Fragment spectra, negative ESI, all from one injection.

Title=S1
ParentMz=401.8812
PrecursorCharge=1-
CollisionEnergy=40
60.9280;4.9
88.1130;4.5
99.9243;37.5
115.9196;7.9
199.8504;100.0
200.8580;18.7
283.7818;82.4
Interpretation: Likely inorganic or metal-containing ion. (p = 0.80). RT = 1.1 min

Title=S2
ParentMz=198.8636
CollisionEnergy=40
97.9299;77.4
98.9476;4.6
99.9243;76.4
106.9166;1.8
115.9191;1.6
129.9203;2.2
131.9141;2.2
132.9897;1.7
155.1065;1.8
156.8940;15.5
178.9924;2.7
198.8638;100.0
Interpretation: Likely inorganic or metal-containing ion. (p = 0.80). RT = 1.2 min

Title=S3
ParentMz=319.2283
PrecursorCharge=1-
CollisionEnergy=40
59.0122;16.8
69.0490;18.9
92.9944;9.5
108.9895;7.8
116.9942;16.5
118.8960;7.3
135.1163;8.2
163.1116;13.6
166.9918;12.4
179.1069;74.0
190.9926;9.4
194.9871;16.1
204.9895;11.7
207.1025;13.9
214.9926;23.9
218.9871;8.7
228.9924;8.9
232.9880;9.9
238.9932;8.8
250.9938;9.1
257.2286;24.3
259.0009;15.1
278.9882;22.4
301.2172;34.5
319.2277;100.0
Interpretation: Likely the lipid FA 20:4;O (C20H32O3, [M-H]-). RT = 1.0 min

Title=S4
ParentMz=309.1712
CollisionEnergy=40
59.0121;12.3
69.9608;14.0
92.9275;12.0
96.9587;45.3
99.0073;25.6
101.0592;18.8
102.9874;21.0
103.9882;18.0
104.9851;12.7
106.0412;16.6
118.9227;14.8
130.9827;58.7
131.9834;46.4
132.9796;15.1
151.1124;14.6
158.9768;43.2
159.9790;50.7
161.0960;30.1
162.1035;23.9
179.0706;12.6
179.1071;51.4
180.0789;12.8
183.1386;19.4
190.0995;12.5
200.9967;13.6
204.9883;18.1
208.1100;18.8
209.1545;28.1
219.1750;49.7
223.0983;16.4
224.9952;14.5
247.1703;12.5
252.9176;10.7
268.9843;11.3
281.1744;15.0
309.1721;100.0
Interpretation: Best ion formula, uncertain: C17H25O5-. Some main peaks are unassigned, so the spectrum may be mixed. RT = 0.8 min

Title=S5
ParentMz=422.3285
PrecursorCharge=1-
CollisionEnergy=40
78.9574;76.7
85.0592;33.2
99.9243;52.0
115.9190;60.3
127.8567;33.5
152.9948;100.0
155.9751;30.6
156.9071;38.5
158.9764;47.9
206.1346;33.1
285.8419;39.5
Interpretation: Best ion formula, uncertain: C25H44NO4-. A better scan would help confirm this. Some main peaks are unassigned, so the spectrum may be mixed. RT = 1.0 min

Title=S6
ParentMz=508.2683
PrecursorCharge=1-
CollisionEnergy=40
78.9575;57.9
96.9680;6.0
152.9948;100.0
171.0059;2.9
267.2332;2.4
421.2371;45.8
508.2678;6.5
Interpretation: Likely the lipid LPS 17:1 (C23H44NO9P, [M-H]-). RT = 0.9 min

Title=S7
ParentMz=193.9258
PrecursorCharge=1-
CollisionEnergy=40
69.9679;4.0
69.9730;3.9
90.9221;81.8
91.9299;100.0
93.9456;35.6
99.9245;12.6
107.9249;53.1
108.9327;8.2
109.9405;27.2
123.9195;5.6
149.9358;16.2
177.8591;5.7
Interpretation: Likely inorganic or metal-containing ion. (p = 0.80). RT = 0.9 min

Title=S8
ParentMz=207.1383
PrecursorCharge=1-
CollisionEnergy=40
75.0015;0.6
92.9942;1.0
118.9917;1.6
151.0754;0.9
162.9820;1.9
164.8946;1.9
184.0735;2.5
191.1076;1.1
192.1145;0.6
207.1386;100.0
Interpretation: Best ion formula, uncertain: C13H19O2-. RT = 0.7 min

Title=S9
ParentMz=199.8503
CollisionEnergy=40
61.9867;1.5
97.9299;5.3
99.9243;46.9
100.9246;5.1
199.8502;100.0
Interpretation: Likely inorganic or metal-containing ion. (p = 0.80). RT = 1.2 min

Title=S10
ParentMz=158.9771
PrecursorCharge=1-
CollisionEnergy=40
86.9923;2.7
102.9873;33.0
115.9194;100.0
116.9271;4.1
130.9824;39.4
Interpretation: Likely inorganic or metal-containing ion. (p = 0.80). RT = 0.8 min

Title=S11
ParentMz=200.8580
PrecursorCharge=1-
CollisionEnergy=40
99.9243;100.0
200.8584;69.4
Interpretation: Likely inorganic or metal-containing ion. (p = 0.80). RT = 0.9 min

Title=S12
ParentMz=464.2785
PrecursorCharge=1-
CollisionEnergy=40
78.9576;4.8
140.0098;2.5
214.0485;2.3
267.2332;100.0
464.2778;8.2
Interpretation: Likely the lipid LPE 17:1 (C22H44NO7P, [M-H]-). (p = 0.75). RT = 1.1 min

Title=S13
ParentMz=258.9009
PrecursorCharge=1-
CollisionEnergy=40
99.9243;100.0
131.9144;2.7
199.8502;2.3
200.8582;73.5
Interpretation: Likely inorganic or metal-containing ion. (p = 0.80). RT = 1.2 min

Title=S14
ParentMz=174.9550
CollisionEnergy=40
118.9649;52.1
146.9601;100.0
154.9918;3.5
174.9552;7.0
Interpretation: Likely inorganic or metal-containing ion. A better scan would help confirm this. (p = 0.78). RT = 0.9 min

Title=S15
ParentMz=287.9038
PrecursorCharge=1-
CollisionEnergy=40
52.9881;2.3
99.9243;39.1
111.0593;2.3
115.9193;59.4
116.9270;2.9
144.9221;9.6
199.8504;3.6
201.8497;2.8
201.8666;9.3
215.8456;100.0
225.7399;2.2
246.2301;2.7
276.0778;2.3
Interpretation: Likely inorganic or metal-containing ion. (p = 0.80). RT = 1.0 min

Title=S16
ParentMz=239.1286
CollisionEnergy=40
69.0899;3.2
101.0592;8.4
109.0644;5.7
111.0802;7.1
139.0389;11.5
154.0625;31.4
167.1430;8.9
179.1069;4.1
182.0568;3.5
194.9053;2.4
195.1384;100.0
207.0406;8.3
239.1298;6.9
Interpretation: C13H19O4-; most likely C13H20O4 as [M-H]-. No structure assigned. A better scan would help confirm this. (p = 0.88). RT = 0.8 min

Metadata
Organism or sample type: Mus musculus
Instrument: Thermo Q Exactive Plus Orbitrap
Genotype: Fgf21 floxed control (wild type)
Time: 2 weeks post-surgery
Method: negative ion mode, reversed phase C18
Material: heart
Treatment: sham surgery (control)
Sample metadata: sample source: Heart
Project: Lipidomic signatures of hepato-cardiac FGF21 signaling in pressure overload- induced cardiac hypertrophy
